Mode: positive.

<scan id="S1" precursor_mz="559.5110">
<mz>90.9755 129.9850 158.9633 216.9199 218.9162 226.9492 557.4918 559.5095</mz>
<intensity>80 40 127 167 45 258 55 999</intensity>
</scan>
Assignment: Reads as inorganic or metal-containing ion. (p = 0.80). tR 650 s.

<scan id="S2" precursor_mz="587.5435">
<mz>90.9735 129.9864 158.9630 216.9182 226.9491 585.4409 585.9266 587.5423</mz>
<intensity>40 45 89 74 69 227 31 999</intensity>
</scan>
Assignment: Reads as inorganic or metal-containing ion. (p = 0.80). tR 661 s.

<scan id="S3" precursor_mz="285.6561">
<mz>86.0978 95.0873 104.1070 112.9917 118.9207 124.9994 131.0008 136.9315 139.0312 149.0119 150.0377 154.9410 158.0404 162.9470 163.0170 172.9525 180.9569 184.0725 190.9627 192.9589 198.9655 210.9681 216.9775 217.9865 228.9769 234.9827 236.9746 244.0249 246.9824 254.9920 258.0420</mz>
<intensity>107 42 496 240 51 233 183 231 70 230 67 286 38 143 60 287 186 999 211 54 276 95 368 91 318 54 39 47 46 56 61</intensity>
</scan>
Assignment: Reads as inorganic or metal-containing ion. A better scan would help confirm this. (p = 0.67). tR 385 s.

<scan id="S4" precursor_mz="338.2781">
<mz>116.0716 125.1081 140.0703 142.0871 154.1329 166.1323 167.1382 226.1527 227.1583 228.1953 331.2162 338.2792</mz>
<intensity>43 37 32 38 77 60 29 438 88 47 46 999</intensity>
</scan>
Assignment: Small ions: 125.1081 C7H13N2+. tR 295 s.

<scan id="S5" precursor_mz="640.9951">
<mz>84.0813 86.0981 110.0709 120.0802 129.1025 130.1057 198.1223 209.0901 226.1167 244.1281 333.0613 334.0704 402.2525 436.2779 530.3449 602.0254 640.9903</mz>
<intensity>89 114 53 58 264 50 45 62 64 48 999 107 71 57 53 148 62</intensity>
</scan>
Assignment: Small ions: 129.1025 C6H13N2O+, 120.0802 C8H10N+, 110.0709 C5H8N3+, 84.0813 C5H10N+. tR 232 s.

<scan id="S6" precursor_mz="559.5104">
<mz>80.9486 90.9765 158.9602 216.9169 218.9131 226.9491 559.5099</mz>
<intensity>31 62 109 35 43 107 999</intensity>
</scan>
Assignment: Reads as inorganic or metal-containing ion. (p = 0.80). tR 614 s.

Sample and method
Organism or sample type: Mus musculus
MS platform: impact
Preparation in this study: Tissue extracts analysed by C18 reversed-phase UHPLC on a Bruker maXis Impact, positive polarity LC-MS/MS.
Method: C18 RP-UHPLC positive maXis Impact
Material: uterus
